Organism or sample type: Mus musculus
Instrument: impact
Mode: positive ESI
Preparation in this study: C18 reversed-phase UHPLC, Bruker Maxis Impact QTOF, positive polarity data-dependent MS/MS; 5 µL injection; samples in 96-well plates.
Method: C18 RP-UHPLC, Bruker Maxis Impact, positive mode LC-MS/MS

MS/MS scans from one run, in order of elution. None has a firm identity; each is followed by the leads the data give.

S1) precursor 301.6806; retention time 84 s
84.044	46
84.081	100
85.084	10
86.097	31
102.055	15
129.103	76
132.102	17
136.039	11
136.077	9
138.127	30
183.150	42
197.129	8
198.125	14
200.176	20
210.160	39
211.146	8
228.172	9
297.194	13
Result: By mass alone: 86.097 C5H12N+, 84.081 C5H10N+, 84.044 C4H6NO+. Commonly read as 86.097 (leucine or isoleucine immonium), 84.081 (lysine or pipecolate immonium), 84.044 (glutamate or glutamine fragment), though other structures fit.

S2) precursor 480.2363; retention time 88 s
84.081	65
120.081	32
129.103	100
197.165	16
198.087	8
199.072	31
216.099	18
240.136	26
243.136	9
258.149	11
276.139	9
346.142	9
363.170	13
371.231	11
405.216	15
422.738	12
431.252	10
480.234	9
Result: By mass alone: 120.081 C8H10N+, 84.081 C5H10N+. Commonly read as 120.081 (phenylalanine immonium), 84.081 (lysine or pipecolate immonium), though other structures fit. Ranked ion formulas (unconfirmed): C23H34N3O8+ 0.15.

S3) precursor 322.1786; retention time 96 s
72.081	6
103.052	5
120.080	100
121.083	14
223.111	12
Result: Best ion formula, uncertain: C16H24N3O4+.
Annotated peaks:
- 223.111 = C14H13N3+•
- 120.080 = C8H10N+
- 72.081 = C4H10N+
Structure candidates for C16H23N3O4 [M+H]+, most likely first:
- Phe-Gly-Val, CC(C)C(NC(=O)CNC(=O)C(N)Cc1ccccc1)C(=O)O (12%)
- Phe-Val-Gly, CC(C)C(NC(=O)C(N)Cc1ccccc1)C(=O)NCC(=O)O (5%)
- something else (83%)

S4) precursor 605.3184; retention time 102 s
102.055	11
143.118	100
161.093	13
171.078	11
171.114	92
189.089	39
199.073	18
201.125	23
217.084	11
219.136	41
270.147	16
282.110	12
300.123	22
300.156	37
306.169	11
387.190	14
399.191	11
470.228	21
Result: Ion C25H45N6O11+, likely [M+H]+ of C25H44N6O11; structure open.
Annotated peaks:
- 399.191 = C22H27N2O5+
- 387.190 = C18H29NO8+•
- 300.156 = C13H22N3O5+
- 300.123 = C17H18NO4+
- 219.136 = C10H15N6+
- 217.084 = C9H9N6O+
- 199.073 = C9H7N6+
- 189.089 = C8H9N6+
- 171.114 = C8H15N2O2+
- 171.078 = C10H9N3+•
- 143.118 = C7H15N2O+
- 102.055 = C4H8NO2+

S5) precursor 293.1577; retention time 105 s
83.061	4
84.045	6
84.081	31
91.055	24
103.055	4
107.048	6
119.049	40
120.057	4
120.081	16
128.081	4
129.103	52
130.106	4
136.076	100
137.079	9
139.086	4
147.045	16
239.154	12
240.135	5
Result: By mass alone: 136.076 C8H10NO+, 120.081 C8H10N+, 91.055 C7H7+, 84.081 C5H10N+. Commonly read as 136.076 (tyrosine immonium), 120.081 (phenylalanine immonium), 91.055 (benzyl or tropylium), though other structures fit.

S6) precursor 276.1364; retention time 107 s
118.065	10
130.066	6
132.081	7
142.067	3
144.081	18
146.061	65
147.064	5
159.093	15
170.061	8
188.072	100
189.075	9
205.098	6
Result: Composition C14H18N3O3+; not identified further.

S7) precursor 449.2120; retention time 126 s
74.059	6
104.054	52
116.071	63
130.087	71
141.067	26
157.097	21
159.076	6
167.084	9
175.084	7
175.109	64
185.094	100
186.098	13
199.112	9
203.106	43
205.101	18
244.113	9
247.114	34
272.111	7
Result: Tentatively CSCCC(NC(=O)C(NC(=O)C(N)C(C)O)C(C)O)C(=O)N1CCCC1C(=O)O or a related isomer (C18H32N4O7S, [M+H]+). Likely class: Carboxylic acids and derivatives.
Annotated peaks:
- 272.111 = C16H18NOS+
- 203.106 = C13H15O2+
- 199.112 = C14H15O+
- 185.094 = C11H11N3+•
- 175.084 = C5H11N4O3+
- 159.076 = C6H11N2O3+
- 157.097 = C7H13N2O2+
- 130.087 = C6H12NO2+
- 116.071 = C5H10NO2+
- 104.054 = C4H10NS+
- 74.059 = C3H8NO+
Structure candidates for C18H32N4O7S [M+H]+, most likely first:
- CSCCC(NC(=O)C(NC(=O)C(N)C(C)O)C(C)O)C(=O)N1CCCC1C(=O)O (59%)
- something else (41%)

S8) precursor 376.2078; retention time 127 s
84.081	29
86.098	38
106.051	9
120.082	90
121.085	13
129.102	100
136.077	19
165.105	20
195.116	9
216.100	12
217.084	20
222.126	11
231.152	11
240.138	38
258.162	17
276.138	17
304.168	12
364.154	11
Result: By mass alone: 106.051 C3H8NO3+, 84.081 C5H10N+. Commonly read as 84.081 (lysine or pipecolate immonium), though other structures fit.

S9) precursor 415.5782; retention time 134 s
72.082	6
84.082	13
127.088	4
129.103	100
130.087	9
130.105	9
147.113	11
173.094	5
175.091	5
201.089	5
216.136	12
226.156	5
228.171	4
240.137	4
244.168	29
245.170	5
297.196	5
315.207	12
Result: By mass alone: 130.087 C6H12NO2+, 84.082 C5H10N+.

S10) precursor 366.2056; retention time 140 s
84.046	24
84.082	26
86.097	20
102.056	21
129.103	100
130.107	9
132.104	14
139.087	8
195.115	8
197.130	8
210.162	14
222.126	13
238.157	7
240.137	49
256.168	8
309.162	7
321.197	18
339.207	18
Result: Best ion formula, uncertain: C18H28N3O5+. A better scan would help confirm this.
Annotated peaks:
- 240.137 = C16H18NO+
- 222.126 = C13H18O3+•
- 139.087 = C7H11N2O+
- 102.056 = C4H8NO2+
- 86.097 = C5H12N+
- 84.082 = C5H10N+

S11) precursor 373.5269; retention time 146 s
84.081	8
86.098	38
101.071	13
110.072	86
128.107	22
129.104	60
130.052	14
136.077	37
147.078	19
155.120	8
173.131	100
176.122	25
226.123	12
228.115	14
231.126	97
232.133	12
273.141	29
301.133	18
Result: By mass alone: 128.107 C7H14NO+, 101.071 C4H9N2O+, 84.081 C5H10N+.

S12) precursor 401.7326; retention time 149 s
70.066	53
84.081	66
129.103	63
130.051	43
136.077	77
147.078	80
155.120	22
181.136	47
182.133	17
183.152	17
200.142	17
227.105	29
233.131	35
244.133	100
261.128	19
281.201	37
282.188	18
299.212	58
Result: By mass alone: 130.051 C5H8NO3+, 84.081 C5H10N+, 70.066 C4H8N+. Commonly read as 84.081 (lysine or pipecolate immonium), 70.066 (proline immonium), though other structures fit.

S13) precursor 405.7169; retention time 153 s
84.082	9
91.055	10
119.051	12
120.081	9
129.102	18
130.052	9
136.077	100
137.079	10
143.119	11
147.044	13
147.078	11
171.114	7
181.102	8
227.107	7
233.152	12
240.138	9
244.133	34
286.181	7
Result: By mass alone: 120.081 C8H10N+, 91.055 C7H7+, 84.082 C5H10N+.

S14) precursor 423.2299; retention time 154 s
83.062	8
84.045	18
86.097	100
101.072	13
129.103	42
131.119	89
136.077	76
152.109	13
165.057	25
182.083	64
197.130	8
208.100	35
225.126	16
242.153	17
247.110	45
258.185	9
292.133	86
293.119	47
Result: By mass alone: 101.072 C4H9N2O+, 86.097 C5H12N+, 84.045 C4H6NO+. Commonly read as 86.097 (leucine or isoleucine immonium), 84.045 (glutamate or glutamine fragment), though other structures fit.

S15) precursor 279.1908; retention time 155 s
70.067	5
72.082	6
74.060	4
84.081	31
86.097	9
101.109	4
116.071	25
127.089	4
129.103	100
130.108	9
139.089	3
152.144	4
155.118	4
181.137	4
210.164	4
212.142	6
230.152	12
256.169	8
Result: By mass alone: 116.071 C5H10NO2+, 86.097 C5H12N+, 84.081 C5H10N+, 72.082 C4H10N+. Commonly read as 84.081 (lysine or pipecolate immonium), though other structures fit.

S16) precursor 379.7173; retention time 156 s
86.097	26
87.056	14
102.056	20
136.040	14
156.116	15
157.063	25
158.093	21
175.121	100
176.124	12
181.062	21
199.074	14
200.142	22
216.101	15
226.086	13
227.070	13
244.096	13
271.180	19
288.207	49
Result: By mass alone: 102.056 C4H8NO2+, 87.056 C3H7N2O+, 86.097 C5H12N+. Commonly read as 86.097 (leucine or isoleucine immonium), though other structures fit.

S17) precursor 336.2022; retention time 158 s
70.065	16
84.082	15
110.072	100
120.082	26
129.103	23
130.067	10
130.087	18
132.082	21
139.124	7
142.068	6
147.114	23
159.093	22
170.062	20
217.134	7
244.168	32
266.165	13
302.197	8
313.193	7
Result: By mass alone: 139.124 C8H15N2+, 130.087 C6H12NO2+, 70.065 C4H8N+. Commonly read as 70.065 (proline immonium), though other structures fit.

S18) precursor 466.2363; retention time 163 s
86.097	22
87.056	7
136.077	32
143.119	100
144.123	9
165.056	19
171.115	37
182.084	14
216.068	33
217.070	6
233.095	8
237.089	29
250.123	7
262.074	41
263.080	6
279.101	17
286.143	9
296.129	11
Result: By mass alone: 136.077 C8H10NO+, 86.097 C5H12N+. Commonly read as 136.077 (tyrosine immonium), 86.097 (leucine or isoleucine immonium), though other structures fit.

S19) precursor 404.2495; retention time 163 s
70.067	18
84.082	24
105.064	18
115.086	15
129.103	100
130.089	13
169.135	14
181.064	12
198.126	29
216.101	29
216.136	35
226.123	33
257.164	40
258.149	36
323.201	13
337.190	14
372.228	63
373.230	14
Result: By mass alone: 115.086 C5H11N2O+.

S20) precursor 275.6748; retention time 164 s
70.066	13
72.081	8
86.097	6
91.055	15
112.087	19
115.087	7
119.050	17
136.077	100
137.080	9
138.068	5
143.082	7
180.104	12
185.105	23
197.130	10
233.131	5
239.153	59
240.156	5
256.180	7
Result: By mass alone: 72.081 C4H10N+, 70.066 C4H8N+.

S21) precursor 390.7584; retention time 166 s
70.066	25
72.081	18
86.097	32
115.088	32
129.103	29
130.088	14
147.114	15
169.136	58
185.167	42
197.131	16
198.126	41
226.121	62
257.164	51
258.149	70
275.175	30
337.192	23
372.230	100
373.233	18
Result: By mass alone: 86.097 C5H12N+, 72.081 C4H10N+, 70.066 C4H8N+. Commonly read as 86.097 (leucine or isoleucine immonium), 70.066 (proline immonium), though other structures fit.

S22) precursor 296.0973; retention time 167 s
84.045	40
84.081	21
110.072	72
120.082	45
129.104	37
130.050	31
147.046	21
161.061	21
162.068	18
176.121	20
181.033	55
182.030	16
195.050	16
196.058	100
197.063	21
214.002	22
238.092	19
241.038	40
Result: By mass alone: 130.050 C5H8NO3+, 84.081 C5H10N+, 84.045 C4H6NO+. Commonly read as 84.081 (lysine or pipecolate immonium), 84.045 (glutamate or glutamine fragment), though other structures fit.

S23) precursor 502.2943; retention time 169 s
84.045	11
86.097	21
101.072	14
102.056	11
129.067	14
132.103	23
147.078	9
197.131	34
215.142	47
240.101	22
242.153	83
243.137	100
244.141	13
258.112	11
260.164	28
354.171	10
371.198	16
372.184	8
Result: By mass alone: 132.103 C6H14NO2+, 102.056 C4H8NO2+, 101.072 C4H9N2O+, 86.097 C5H12N+, 84.045 C4H6NO+. Commonly read as 86.097 (leucine or isoleucine immonium), though other structures fit.

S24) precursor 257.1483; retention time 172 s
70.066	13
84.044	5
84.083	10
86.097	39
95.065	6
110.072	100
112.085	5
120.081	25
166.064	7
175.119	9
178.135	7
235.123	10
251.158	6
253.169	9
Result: Best ion formula, uncertain: C10H22N2NaO4+. The call may need more than this one scan.
Annotated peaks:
- 120.081 = C8H10N+
- 86.097 = C5H12N+
- 84.044 = C4H6NO+
- 70.066 = C4H8N+
Structure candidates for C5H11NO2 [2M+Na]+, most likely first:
- Diethylcarbamic acid, CCN(CC)C(=O)O (8%)
- VALINE, CC(C)C(N)C(=O)O (4%)
- something else (88%)

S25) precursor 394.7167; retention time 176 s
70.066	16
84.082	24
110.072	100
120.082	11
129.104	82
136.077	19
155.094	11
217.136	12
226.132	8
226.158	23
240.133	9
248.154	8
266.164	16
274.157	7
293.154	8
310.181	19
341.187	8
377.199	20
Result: By mass alone: 84.082 C5H10N+, 70.066 C4H8N+. Commonly read as 84.082 (lysine or pipecolate immonium), 70.066 (proline immonium), though other structures fit.
